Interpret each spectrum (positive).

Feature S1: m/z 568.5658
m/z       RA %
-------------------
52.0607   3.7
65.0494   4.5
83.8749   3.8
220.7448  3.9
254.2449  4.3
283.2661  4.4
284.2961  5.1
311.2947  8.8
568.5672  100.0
Ion formula probably C36H74NO3+.

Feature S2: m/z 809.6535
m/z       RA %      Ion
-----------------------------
60.9535   2.4
69.8796   2.2
86.0969   2.1
139.8522  2.1
146.9816  3.9
184.0736  100.0     C5H15NO4P+
210.7754  2.4
539.5137  2.6
626.5181  2.9
660.7574  3.0
Likely the lipid SM 42:4;O2 (C47H89N2O6P, [M+H]+). Estimated probability 0.74.

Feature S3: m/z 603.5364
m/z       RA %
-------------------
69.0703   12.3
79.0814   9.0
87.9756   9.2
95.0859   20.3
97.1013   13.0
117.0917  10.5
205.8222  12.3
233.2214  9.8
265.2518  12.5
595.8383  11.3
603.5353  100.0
Ion formula probably C39H71O4+.

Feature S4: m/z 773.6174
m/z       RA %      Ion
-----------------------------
86.0965   2.2
111.0921  2.3
184.0735  100.0     C5H15NO4P+
185.0768  8.5
186.0785  7.9
Likely the lipid SM 38:2;O3 (C43H85N2O7P, [M+H]+). Estimated probability 0.85.

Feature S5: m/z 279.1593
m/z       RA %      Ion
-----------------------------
57.0703   4.2       C4H9+
149.0236  100.0     C8H5O3+ loss of C8H18O
167.0346  2.0
[M+H]+ of C16H22O4; best candidate, uncertain: MEHP, CCCCC(CC)COC(=O)c1ccccc1C(=O)O. Class: Benzene and substituted derivatives. Estimated probability 0.66.
Candidates for C16H22O4 [M+H]+, with the chance of each: MEHP, CCCCC(CC)COC(=O)c1ccccc1C(=O)O 0.66; Octyl hydrogen phthalate, CCCCCCCCOC(=O)c1ccccc1C(=O)O 0.04; none of these 0.30

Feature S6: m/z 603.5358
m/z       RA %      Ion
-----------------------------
57.0702   6.6       C4H9+
67.0544   9.8       C5H7+
68.0909   4.2
69.0703   5.2       C5H9+
81.0700   18.9      C6H9+
83.0858   7.0       C6H11+
85.1012   5.4       C6H13+
95.0857   22.8      C7H11+
97.1018   6.2       C7H13+
107.8633  5.0
109.1014  8.5       C8H13+
135.1167  7.2       C10H15+
137.1334  5.0       C10H17+
171.9964  5.1
235.9024  6.8
603.5356  100.0     C39H71O4+ precursor
C39H71O4+; most likely C39H72O5 as [M+H-H2O]+. No structure assigned. Class: Glycerolipids. Estimated probability 0.87.

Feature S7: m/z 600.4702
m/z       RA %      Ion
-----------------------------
89.0600   100.0     C4H9O2+
133.0862  69.9      C6H13O3+
177.1125  30.9      C8H17O4+
415.2559  29.8      C18H39O10+ loss of C12H27N
496.4088  17.3
[M+NH4]+ of C30H62O10; probably Polidocanol, CCCCCCCCCCCCOCCOCCOCCOCCOCCOCCOCCOCCOCCO or a near isomer. Class: Organooxygen compounds. Estimated probability 0.86.
Candidates for C30H62O10 [M+NH4]+, with the chance of each: Polidocanol, CCCCCCCCCCCCOCCOCCOCCOCCOCCOCCOCCOCCOCCO 0.86; none of these 0.14

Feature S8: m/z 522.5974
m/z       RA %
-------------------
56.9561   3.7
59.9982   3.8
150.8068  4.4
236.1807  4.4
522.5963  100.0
Ion formula probably C36H76N+.

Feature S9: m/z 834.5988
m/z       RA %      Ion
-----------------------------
86.0966   20.1      C5H12N+
146.9819  31.3      C2H5NaO4P+
184.0733  22.0
286.8777  17.7
315.1045  15.4
354.9455  15.7
629.5584  21.4
651.5314  100.0
775.5237  35.2      C43H77NaO8P+ loss of C3H9N
Ion formula probably C46H86NNaO8P+. Class: Glycerophospholipids. Estimated probability 0.59.

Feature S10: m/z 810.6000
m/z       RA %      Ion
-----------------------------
86.0965   2.7
184.0736  100.0     C5H15NO4P+
810.6007  2.8       C46H85NO8P+ precursor
C46H85NO8P+; most likely C46H84NO8P as [M+H]+. No structure assigned. Estimated probability 0.85.

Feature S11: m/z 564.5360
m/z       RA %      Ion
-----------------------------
182.8680  2.7
250.2543  3.8
262.2533  100.0     C18H32N+
280.2643  14.5      C18H34NO+
284.6945  3.0
544.5798  3.4
546.5256  6.5       C36H68NO2+ loss of H2O
Tentatively the lipid Cer 36:2;O2 (C36H69NO3, [M+H]+). Estimated probability 0.65.

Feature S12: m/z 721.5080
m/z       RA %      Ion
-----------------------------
59.0608   100.0     C2H7N2+
184.0735  8.6       C5H15NO4P+
579.5229  5.0
580.5316  10.8
Ion formula probably C44H70N2O4P+. Another ion of the same compound would help confirm this. Estimated probability 0.85.

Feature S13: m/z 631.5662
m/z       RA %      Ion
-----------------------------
57.0703   13.6      C4H9+
67.0544   9.0       C5H7+
71.0861   10.7      C5H11+
81.0701   35.1      C6H9+
85.1013   11.8      C6H13+
95.0857   41.0      C7H11+
97.1010   14.0      C7H13+
109.1015  9.6       C8H13+
123.1166  10.6      C9H15+
341.3065  15.5      C21H41O3+
631.5676  100.0     C41H75O4+ precursor
C41H75O4+; most likely C41H76O5 as [M+H-H2O]+. No structure assigned. Class: Glycerolipids. This scan alone may not settle the call. Estimated probability 0.85.

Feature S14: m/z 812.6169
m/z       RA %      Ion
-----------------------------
86.0965   2.3
184.0736  100.0     C5H15NO4P+
812.6191  2.5       C46H87NO8P+ precursor
C46H87NO8P+; most likely C46H86NO8P as [M+H]+. No structure assigned. Estimated probability 0.89.

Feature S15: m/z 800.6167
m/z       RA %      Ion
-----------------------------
184.0736  100.0     C5H15NO4P+
800.6094  3.4       C45H87NO8P+ precursor
Ion formula probably C45H87NO8P+. Class: Glycerophospholipids. Estimated probability 0.87.

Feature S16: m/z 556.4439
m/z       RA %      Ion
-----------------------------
89.0597   100.0     C4H9O2+
133.0855  67.4      C6H13O3+
161.9783  8.0
174.9739  7.5
177.1122  46.9      C8H17O4+
235.8647  8.7
282.7966  9.0
371.2266  48.6      C16H35O9+ loss of C12H27N
444.8479  8.9
[M+NH4]+ of C28H58O9; probably Octaethylene glycol monododecyl ether, CCCCCCCCCCCCOCCOCCOCCOCCOCCOCCOCCOCCO or a near isomer. Class: Organooxygen compounds. Estimated probability 0.74.
Candidates for C28H58O9 [M+NH4]+, with the chance of each: Octaethylene glycol monododecyl ether, CCCCCCCCCCCCOCCOCCOCCOCCOCCOCCOCCOCCO 0.74; none of these 0.26

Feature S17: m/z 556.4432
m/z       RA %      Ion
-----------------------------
77.8896   11.6
89.0598   94.7      C4H9O2+
133.0865  100.0     C6H13O3+
177.1126  47.1      C8H17O4+
371.2278  70.3      C16H35O9+ loss of C12H27N
467.7065  12.1
[M+NH4]+ of C28H58O9; probably Octaethylene glycol monododecyl ether, CCCCCCCCCCCCOCCOCCOCCOCCOCCOCCOCCOCCO or a near isomer. Estimated probability 0.75.
Candidates for C28H58O9 [M+NH4]+, with the chance of each: Octaethylene glycol monododecyl ether, CCCCCCCCCCCCOCCOCCOCCOCCOCCOCCOCCOCCO 0.75; none of these 0.25

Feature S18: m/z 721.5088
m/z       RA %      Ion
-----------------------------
59.0608   100.0     C2H7N2+
184.0736  88.0      C5H15NO4P+
185.0774  12.7
580.5232  2.7
Ion formula probably C44H70N2O4P+. Another ion of the same compound would help confirm this. Estimated probability 0.87.

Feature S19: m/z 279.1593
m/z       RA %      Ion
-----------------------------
57.0702   3.9
149.0236  100.0     C8H5O3+ loss of C8H18O
C16H23O4+; most likely C16H22O4 as [M+H]+. No structure assigned. Class: Benzene and substituted derivatives. Estimated probability 0.77.
Candidates for C16H22O4 [M+H]+, with the chance of each: Dibutyl phthalate, CCCCOC(=O)c1ccccc1C(=O)OCCCC 0.47; Octyl hydrogen phthalate, CCCCCCCCOC(=O)c1ccccc1C(=O)O 0.12; Diisobutyl phthalate, CC(C)COC(=O)c1ccccc1C(=O)OCC(C)C 0.06; Butyl isobutyl phthalate, CCCCOC(=O)c1ccccc1C(=O)OCC(C)C 0.05; none of these 0.30

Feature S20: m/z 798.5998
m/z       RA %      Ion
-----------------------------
86.0965   2.3
184.0736  100.0     C5H15NO4P+
Ion formula probably C45H85NO8P+.

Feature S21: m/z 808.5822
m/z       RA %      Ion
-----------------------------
86.0966   22.2      C5H12N+
146.1545  5.7       C8H20NO+
146.9823  67.2      C2H5NaO4P+
156.9806  5.3
157.0515  5.6
184.0736  44.9
410.8549  5.9
603.5369  11.9      C39H71O4+
625.5183  100.0
698.8641  5.7
749.5048  33.0
771.4500  5.8
808.5787  32.7      C44H84NNaO8P+ precursor
C44H84NNaO8P+; most likely C44H84NO8P as [M+Na]+. No structure assigned. Estimated probability 0.70.

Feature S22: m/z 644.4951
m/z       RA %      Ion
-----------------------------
89.0597   100.0     C4H9O2+
133.0861  88.1      C6H13O3+
163.0240  16.6      C5H7O6+
177.1118  26.3      C8H17O4+
333.2628  15.5      C18H37O5+
C32H70NO11+; most likely C32H66O11 as [M+NH4]+. No structure assigned. Class: Organooxygen compounds. Estimated probability 0.71.
Candidates for C32H66O11 [M+NH4]+, with the chance of each: CCCCCCCCCCCCOCCOCCOCCOCCOCCOCCOCCOCCOCCOCCO 0.41; CCCCCCOCCOCCOCCOCCOCCOCCOCCOCCOCCOCCOCCCCCC 0.04; none of these 0.55

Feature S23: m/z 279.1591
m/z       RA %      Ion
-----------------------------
57.0703   5.2       C4H9+
149.0236  100.0     C8H5O3+ loss of C8H18O
[M+H]+ of C16H22O4; best candidate, uncertain: MEHP, CCCCC(CC)COC(=O)c1ccccc1C(=O)O. Class: Benzene and substituted derivatives. Estimated probability 0.65.
Candidates for C16H22O4 [M+H]+, with the chance of each: MEHP, CCCCC(CC)COC(=O)c1ccccc1C(=O)O 0.65; Octyl hydrogen phthalate, CCCCCCCCOC(=O)c1ccccc1C(=O)O 0.04; none of these 0.31

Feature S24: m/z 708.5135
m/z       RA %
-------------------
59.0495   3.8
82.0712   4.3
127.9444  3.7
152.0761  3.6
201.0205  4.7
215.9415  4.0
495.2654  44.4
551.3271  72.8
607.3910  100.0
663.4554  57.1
Precursor loses C2H7N to 663.4554. Formula candidates: C44H71NO4P+ (82% of fragment height).

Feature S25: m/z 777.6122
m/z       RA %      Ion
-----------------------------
88.0850   2.1
116.1434  20.9      C7H18N+
184.0736  100.0     C5H15NO4P+
185.0772  23.9
186.0780  11.4
247.8820  2.3
388.1463  2.5
492.1053  2.7
594.1200  2.5
Ion formula probably C42H86N2O8P+. Another ion of the same compound would help confirm this. Estimated probability 0.75.

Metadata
Organism or sample type: Homo sapiens
Acquired on: Thermo Q Exactive Orbitrap
Material: prostate cancer cells
Extract: butanol-methanol 1:1
Strain: 22Rv1
Genotype: THEM6 knockout 2 (CRISPR)
This injection: condition: 22rv1_T6_KO2; chromatography: Reversed phase; Acquity CSH C18 (100 x 2.1mm, 1.7um)
Project: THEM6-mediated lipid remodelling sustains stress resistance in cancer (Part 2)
